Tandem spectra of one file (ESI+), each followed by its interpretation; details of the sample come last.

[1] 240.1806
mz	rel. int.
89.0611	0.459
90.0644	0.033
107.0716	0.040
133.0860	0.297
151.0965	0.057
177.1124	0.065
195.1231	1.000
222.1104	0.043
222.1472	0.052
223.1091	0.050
Ion C10H26NO5+, likely [M+NH4]+ of C10H22O5; structure open. A better scan would help confirm this. Confidence 0.85. RT 1.4 min.
Peak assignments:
195.1231 = C8H19O5+ loss of C2H7N
177.1124 = C8H17O4+ loss of C2H9NO
151.0965 = C6H15O4+ loss of C4H11NO

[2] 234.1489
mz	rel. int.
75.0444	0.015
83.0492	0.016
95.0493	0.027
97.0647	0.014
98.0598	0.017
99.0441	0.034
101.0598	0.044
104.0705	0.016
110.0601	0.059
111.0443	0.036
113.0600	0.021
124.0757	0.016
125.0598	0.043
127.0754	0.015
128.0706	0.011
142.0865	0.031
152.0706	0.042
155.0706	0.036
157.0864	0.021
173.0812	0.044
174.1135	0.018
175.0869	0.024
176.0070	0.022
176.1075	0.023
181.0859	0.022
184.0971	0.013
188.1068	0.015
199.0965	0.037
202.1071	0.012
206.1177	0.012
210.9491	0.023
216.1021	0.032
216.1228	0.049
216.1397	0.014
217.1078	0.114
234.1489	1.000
Composition C14H20NO2+; not identified further. A better scan would help confirm this. Confidence 0.94. RT 1.5 min.
Peak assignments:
234.1489 = C14H20NO2+ (precursor)
206.1177 = C12H16NO2+ loss of C2H4
188.1068 = C12H14NO+ loss of C2H6O
176.1075 = C11H14NO+ loss of C3H6O
152.0706 = C8H10NO2+ loss of C6H10
142.0865 = C7H12NO2+ loss of C7H8
128.0706 = C6H10NO2+
127.0754 = C7H11O2+
125.0598 = C7H9O2+
124.0757 = C7H10NO+
113.0600 = C6H9O2+
111.0443 = C6H7O2+
110.0601 = C6H8NO+
104.0705 = C4H10NO2+
101.0598 = C5H9O2+
99.0441 = C5H7O2+
98.0598 = C5H8NO+
97.0647 = C6H9O+
95.0493 = C6H7O+
83.0492 = C5H7O+
75.0444 = C3H7O2+

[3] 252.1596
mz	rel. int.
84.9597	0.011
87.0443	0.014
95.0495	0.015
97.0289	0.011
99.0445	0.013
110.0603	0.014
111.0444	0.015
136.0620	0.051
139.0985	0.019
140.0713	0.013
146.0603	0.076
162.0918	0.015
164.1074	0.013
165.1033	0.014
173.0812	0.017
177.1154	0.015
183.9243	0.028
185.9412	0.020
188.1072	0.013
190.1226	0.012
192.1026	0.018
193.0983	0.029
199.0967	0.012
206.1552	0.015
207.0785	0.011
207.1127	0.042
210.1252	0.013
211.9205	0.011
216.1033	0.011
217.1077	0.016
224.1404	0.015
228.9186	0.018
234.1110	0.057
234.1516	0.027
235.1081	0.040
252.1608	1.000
Ion formula probably C14H22NO3+. RT 1.5 min.

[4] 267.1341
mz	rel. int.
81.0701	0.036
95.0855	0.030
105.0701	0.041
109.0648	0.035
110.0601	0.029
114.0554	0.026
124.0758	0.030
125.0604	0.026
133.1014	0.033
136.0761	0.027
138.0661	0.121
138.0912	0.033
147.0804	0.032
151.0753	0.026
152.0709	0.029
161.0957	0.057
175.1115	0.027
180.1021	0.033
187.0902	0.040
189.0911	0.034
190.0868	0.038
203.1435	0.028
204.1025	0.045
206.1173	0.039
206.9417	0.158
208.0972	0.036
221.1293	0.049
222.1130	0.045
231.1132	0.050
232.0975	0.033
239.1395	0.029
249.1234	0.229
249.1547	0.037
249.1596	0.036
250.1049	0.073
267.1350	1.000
Ion formula probably C13H19N2O4+. Confidence 0.65. RT 1.5 min.
Peak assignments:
267.1350 = C13H19N2O4+ (precursor)
249.1234 = C13H17N2O3+ loss of H2O
239.1395 = C12H19N2O3+ loss of CO
232.0975 = C13H14NO3+ loss of H2O + NH3
231.1132 = C13H15N2O2+ loss of 2 H2O
222.1130 = C12H16NO3+ loss of CH3NO
221.1293 = C12H17N2O2+ loss of CH2O2
208.0972 = C11H14NO3+ loss of C2H5NO
206.1173 = C12H16NO2+ loss of CH3NO2
204.1025 = C12H14NO2+ loss of CH5NO2
190.0868 = C11H12NO2+ loss of C2H7NO2
189.0911 = C12H13O2+ loss of CH6N2O2
180.1021 = C10H14NO2+ loss of C3H5NO2
175.1115 = C12H15O+ loss of CH4N2O3
161.0957 = C11H13O+
152.0709 = C8H10NO2+
151.0753 = C9H11O2+
147.0804 = C10H11O+
138.0912 = C8H12NO+
136.0761 = C8H10NO+
133.1014 = C10H13+
125.0604 = C7H9O2+
124.0758 = C7H10NO+
114.0554 = C5H8NO2+
110.0601 = C6H8NO+
109.0648 = C7H9O+
105.0701 = C8H9+
95.0855 = C7H11+
81.0701 = C6H9+

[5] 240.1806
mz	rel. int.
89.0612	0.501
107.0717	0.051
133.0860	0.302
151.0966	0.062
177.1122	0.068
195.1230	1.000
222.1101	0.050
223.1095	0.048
Ion C10H26NO5+, likely [M+NH4]+ of C10H22O5; structure open. A better scan would help confirm this. Confidence 0.85. RT 1.5 min.
Peak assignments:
195.1230 = C8H19O5+ loss of C2H7N
177.1122 = C8H17O4+ loss of C2H9NO
151.0966 = C6H15O4+ loss of C4H11NO

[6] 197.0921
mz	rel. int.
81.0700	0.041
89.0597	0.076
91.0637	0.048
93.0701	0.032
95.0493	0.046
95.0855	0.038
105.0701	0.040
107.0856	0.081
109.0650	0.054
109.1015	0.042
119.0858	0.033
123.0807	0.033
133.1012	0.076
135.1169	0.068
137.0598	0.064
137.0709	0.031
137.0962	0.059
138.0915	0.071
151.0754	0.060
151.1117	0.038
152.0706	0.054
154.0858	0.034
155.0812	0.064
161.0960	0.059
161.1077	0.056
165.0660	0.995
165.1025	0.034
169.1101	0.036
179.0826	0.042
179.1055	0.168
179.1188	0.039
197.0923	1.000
Ion formula probably C9H13N2O3+. This spectrum alone may not be enough to confirm it. Confidence 0.83. RT 1.5 min.
Peak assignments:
197.0923 = C9H13N2O3+ (precursor)
179.0826 = C9H11N2O2+ loss of H2O
165.0660 = C8H9N2O2+ loss of CH4O
155.0812 = C7H11N2O2+ loss of C2H2O
152.0706 = C8H10NO2+ loss of CH3NO
138.0915 = C8H12NO+ loss of CHNO2
137.0598 = C8H9O2+ loss of CH4N2O
109.1015 = C8H13+ loss of CN2O3
109.0650 = C7H9O+ loss of C2H4N2O2
107.0856 = C8H11+ loss of CH2N2O3
105.0701 = C8H9+ loss of CH4N2O3
95.0493 = C6H7O+
89.0597 = C4H9O2+
81.0700 = C6H9+

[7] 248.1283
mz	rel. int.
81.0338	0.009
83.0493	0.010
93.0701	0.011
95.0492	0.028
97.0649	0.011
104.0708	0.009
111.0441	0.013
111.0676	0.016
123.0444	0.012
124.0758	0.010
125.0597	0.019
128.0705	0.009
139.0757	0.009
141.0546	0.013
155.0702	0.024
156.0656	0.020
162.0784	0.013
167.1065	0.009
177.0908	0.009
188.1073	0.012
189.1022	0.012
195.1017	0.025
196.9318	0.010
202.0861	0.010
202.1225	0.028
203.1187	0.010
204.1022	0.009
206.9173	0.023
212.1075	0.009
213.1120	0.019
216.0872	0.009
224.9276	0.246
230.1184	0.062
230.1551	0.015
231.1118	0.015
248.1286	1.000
Ion formula probably C14H18NO3+. RT 1.6 min.

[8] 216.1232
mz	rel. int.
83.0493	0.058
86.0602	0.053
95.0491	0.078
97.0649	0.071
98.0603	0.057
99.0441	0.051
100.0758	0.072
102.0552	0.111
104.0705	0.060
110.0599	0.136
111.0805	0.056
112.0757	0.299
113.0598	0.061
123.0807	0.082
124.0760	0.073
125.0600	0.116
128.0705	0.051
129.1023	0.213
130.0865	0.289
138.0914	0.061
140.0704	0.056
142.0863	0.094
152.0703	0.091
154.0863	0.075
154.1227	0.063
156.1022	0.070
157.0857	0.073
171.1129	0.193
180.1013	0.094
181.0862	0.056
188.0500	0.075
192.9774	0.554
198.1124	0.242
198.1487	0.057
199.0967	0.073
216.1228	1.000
Ion C10H18NO4+, likely [M+H]+ of C10H17NO4; structure open. Confidence 0.78. RT 1.6 min.
Peak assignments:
216.1228 = C10H18NO4+ (precursor)
199.0967 = C10H15O4+ loss of NH3
198.1124 = C10H16NO3+ loss of H2O
181.0862 = C10H13O3+ loss of H2O + NH3
180.1013 = C10H14NO2+ loss of 2 H2O
157.0857 = C8H13O3+ loss of C2H5NO
156.1022 = C8H14NO2+ loss of C2H4O2
154.1227 = C9H16NO+ loss of CH2O3
154.0863 = C8H12NO2+ loss of C2H6O2
152.0703 = C8H10NO2+ loss of C2H8O2
142.0863 = C7H12NO2+ loss of C3H6O2
140.0704 = C7H10NO2+ loss of C3H8O2
138.0914 = C8H12NO+ loss of C2H6O3
130.0865 = C6H12NO2+ loss of C4H6O2
128.0705 = C6H10NO2+ loss of C4H8O2
125.0600 = C7H9O2+ loss of C3H9NO2
124.0760 = C7H10NO+ loss of C3H8O3
123.0807 = C8H11O+ loss of C2H7NO3
113.0598 = C6H9O2+
112.0757 = C6H10NO+
111.0805 = C7H11O+
110.0599 = C6H8NO+
104.0705 = C4H10NO2+
102.0552 = C4H8NO2+
100.0758 = C5H10NO+
99.0441 = C5H7O2+
98.0603 = C5H8NO+
97.0649 = C6H9O+
95.0491 = C6H7O+
86.0602 = C4H8NO+
83.0493 = C5H7O+

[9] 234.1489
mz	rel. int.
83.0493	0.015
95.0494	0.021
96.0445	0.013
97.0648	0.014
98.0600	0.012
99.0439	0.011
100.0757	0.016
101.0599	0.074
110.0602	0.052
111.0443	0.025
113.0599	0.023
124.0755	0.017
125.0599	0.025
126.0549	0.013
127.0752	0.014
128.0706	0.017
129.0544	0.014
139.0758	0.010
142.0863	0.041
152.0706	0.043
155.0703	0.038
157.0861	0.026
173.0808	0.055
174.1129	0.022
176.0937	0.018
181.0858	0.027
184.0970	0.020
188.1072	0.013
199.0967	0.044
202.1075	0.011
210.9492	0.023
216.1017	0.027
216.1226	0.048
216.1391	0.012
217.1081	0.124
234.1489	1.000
Ion formula probably C14H20NO2+. A better scan would help confirm this. RT 1.6 min.

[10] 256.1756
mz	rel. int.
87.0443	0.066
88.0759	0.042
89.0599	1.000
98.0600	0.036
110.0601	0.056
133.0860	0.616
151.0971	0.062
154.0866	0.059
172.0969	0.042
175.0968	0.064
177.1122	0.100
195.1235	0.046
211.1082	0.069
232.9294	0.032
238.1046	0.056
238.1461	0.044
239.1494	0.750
[M+NH4]+ of C10H22O6, probably pentaethylene glycol, OCCOCCOCCOCCOCCO. Confidence 0.89. RT 1.6 min.
Peak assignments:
239.1494 = C10H23O6+ loss of NH3
195.1235 = C8H19O5+ loss of C2H7NO
177.1122 = C8H17O4+ loss of C2H9NO2
175.0968 = C8H15O4+ loss of C2H11NO2
172.0969 = C8H14NO3+ loss of C2H12O3
154.0866 = C8H12NO2+
151.0971 = C6H15O4+
133.0860 = C6H13O3+
89.0599 = C4H9O2+
87.0443 = C4H7O2+
Chance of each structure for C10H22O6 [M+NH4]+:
pentaethylene glycol, OCCOCCOCCOCCOCCO, p=0.89
other, p=0.11

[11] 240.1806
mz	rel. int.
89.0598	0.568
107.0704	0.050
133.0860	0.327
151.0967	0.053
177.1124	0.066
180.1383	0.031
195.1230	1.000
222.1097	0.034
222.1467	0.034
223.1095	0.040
[M+NH4]+ of C10H22O5, probably 3,6,9,12-Tetraoxatetradecan-1-ol, CCOCCOCCOCCOCCO. Confidence 0.72. RT 1.6 min.
Peak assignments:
195.1230 = C8H19O5+ loss of C2H7N
177.1124 = C8H17O4+ loss of C2H9NO
151.0967 = C6H15O4+ loss of C4H11NO
107.0704 = C4H11O3+
89.0598 = C4H9O2+
Chance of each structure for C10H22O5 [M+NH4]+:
3,6,9,12-Tetraoxatetradecan-1-ol, CCOCCOCCOCCOCCO, p=0.72
other, p=0.28

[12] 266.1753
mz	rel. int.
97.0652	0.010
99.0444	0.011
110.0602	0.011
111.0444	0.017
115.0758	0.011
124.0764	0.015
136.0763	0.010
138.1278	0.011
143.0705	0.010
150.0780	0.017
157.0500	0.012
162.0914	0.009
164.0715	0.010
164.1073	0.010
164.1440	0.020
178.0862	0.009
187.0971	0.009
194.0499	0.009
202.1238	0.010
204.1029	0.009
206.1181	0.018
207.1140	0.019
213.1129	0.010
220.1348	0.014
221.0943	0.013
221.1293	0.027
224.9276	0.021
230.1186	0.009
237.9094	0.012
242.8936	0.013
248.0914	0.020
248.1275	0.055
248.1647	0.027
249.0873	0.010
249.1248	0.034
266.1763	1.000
Ion C15H24NO3+, likely [M+H]+ of C15H23NO3; structure open. RT 1.7 min.

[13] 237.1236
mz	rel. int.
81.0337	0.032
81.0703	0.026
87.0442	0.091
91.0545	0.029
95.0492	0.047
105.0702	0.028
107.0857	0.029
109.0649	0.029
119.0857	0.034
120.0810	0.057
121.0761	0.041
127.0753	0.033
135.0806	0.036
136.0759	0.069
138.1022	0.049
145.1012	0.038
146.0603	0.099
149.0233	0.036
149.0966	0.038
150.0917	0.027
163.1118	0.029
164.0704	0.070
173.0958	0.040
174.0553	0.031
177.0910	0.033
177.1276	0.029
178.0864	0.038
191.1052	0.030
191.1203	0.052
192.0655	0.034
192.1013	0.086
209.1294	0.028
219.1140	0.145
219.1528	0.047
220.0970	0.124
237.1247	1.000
Composition C12H17N2O3+; not identified further. Confidence 1.00. RT 1.7 min.
Peak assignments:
237.1247 = C12H17N2O3+ (precursor)
220.0970 = C12H14NO3+ loss of NH3
209.1294 = C11H17N2O2+ loss of CO
192.1013 = C11H14NO2+ loss of CH3NO
192.0655 = C10H10NO3+ loss of C2H7N
178.0864 = C10H12NO2+ loss of C2H5NO
177.0910 = C11H13O2+ loss of CH4N2O
174.0553 = C10H8NO2+ loss of C2H9NO
164.0704 = C9H10NO2+ loss of C3H7NO
163.1118 = C11H15O+ loss of CH2N2O2
150.0917 = C9H12NO+ loss of C3H5NO2
149.0966 = C10H13O+ loss of C2H4N2O2
149.0233 = C8H5O3+ loss of C4H12N2
146.0603 = C9H8NO+ loss of C3H9NO2
145.1012 = C11H13+ loss of CH4N2O3
136.0759 = C8H10NO+
135.0806 = C9H11O+
127.0753 = C7H11O2+
121.0761 = C7H9N2+
120.0810 = C8H10N+
119.0857 = C9H11+
109.0649 = C7H9O+
107.0857 = C8H11+
105.0702 = C8H9+
95.0492 = C6H7O+
91.0545 = C7H7+
87.0442 = C4H7O2+
81.0703 = C6H9+
81.0337 = C5H5O+

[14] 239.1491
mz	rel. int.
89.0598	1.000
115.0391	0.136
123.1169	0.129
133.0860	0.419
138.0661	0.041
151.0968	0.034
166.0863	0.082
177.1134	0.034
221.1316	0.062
[M+H]+ of C10H22O6, probably pentaethylene glycol, OCCOCCOCCOCCOCCO. Class: Organooxygen compounds. Confidence 0.82. RT 1.7 min.
Peak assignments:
133.0860 = C6H13O3+
123.1169 = C9H15+
115.0391 = C5H7O3+
89.0598 = C4H9O2+
Chance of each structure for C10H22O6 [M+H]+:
pentaethylene glycol, OCCOCCOCCOCCOCCO, p=0.82
other, p=0.18

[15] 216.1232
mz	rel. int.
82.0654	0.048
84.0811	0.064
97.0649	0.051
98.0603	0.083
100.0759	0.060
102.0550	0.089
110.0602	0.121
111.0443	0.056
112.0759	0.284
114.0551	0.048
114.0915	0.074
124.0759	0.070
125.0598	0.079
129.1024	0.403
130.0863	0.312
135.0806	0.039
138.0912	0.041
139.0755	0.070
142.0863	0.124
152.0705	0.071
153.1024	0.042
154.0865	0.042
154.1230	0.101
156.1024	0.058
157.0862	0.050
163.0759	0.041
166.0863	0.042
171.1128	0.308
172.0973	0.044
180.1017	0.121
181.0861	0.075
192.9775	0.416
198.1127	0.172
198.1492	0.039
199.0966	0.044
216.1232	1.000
Ion C10H18NO4+, likely [M+H]+ of C10H17NO4; structure open. Confidence 0.77. RT 1.7 min.
Peak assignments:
216.1232 = C10H18NO4+ (precursor)
199.0966 = C10H15O4+ loss of NH3
198.1127 = C10H16NO3+ loss of H2O
181.0861 = C10H13O3+ loss of H2O + NH3
180.1017 = C10H14NO2+ loss of 2 H2O
172.0973 = C8H14NO3+ loss of C2H4O
166.0863 = C9H12NO2+ loss of CH6O2
163.0759 = C10H11O2+ loss of 2 H2O + NH3
157.0862 = C8H13O3+ loss of C2H5NO
156.1024 = C8H14NO2+ loss of C2H4O2
154.1230 = C9H16NO+ loss of CH2O3
154.0865 = C8H12NO2+ loss of C2H6O2
152.0705 = C8H10NO2+ loss of C2H8O2
142.0863 = C7H12NO2+ loss of C3H6O2
139.0755 = C8H11O2+ loss of C2H7NO2
138.0912 = C8H12NO+ loss of C2H6O3
135.0806 = C9H11O+ loss of CH7NO3
130.0863 = C6H12NO2+ loss of C4H6O2
125.0598 = C7H9O2+ loss of C3H9NO2
124.0759 = C7H10NO+ loss of C3H8O3
114.0915 = C6H12NO+
114.0551 = C5H8NO2+
112.0759 = C6H10NO+
111.0443 = C6H7O2+
110.0602 = C6H8NO+
102.0550 = C4H8NO2+
100.0759 = C5H10NO+
98.0603 = C5H8NO+
97.0649 = C6H9O+
84.0811 = C5H10N+
82.0654 = C5H8N+

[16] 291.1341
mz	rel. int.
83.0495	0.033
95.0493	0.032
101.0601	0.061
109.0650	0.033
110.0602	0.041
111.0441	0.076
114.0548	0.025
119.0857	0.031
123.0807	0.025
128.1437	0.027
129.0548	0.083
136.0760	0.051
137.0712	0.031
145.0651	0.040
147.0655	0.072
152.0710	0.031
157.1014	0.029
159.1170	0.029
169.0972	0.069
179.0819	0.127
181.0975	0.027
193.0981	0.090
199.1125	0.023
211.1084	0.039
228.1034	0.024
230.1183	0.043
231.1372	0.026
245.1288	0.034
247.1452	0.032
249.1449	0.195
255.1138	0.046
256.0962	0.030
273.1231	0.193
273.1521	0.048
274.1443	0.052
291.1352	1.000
Composition C15H19N2O4+; not identified further. Confidence 0.99. RT 1.7 min.
Peak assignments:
291.1352 = C15H19N2O4+ (precursor)
273.1231 = C15H17N2O3+ loss of H2O
256.0962 = C15H14NO3+ loss of H2O + NH3
255.1138 = C15H15N2O2+ loss of 2 H2O
247.1452 = C14H19N2O2+ loss of CO2
245.1288 = C14H17N2O2+ loss of CH2O2
230.1183 = C14H16NO2+ loss of CH3NO2
211.1084 = C10H15N2O3+ loss of C5H4O
199.1125 = C14H15O+ loss of CH4N2O3
193.0981 = C10H13N2O2+ loss of C5H6O2
181.0975 = C9H13N2O2+
179.0819 = C9H11N2O2+
169.0972 = C8H13N2O2+
159.1170 = C12H15+
157.1014 = C12H13+
152.0710 = C8H10NO2+
147.0655 = C6H11O4+
145.0651 = C10H9O+
137.0712 = C7H9N2O+
136.0760 = C8H10NO+
129.0548 = C6H9O3+
123.0807 = C8H11O+
119.0857 = C9H11+
114.0548 = C5H8NO2+
111.0441 = C6H7O2+
110.0602 = C6H8NO+
109.0650 = C7H9O+
101.0601 = C5H9O2+
95.0493 = C6H7O+
83.0495 = C5H7O+

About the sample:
Source given for the study: environmental samples
MS platform: Q Exactive
Preparation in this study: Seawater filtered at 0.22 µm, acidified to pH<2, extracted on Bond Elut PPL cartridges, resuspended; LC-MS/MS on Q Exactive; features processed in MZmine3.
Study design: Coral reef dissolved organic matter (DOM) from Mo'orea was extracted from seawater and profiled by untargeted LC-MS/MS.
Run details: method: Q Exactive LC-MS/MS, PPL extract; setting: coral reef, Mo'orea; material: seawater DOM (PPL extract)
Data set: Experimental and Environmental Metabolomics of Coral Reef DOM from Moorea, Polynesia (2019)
